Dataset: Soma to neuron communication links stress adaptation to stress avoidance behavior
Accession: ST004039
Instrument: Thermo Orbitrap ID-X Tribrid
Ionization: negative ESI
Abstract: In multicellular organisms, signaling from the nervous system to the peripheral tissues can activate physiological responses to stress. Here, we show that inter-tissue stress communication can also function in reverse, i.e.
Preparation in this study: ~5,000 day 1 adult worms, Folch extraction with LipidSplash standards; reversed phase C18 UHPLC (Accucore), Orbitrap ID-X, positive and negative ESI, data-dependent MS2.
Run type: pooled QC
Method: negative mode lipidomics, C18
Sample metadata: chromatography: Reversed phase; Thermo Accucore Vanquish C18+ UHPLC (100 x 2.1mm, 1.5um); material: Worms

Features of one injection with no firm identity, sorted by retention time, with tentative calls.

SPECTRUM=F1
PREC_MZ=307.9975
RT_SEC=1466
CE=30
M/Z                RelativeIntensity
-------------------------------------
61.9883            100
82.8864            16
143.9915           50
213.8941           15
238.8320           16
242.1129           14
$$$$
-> Probably not a sample metabolite as such: salt cluster ion, C6H9NO9Na3-.

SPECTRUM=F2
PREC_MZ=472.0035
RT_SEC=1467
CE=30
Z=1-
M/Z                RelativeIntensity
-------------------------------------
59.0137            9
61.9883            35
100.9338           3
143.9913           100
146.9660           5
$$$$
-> Probably not a sample metabolite as such: salt cluster ion, C10H15NO13Na5-.

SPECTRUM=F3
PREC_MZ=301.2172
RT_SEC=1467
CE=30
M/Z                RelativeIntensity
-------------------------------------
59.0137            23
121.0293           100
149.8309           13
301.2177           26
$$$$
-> C20H29O2-; most likely C20H30O2 as [M-H]-. No structure assigned. The spectrum may be mixed.
Peak assignments: 59.0137 = C2H3O2-; 121.0293 = C7H5O2-; 301.2177 = C20H29O2- precursor
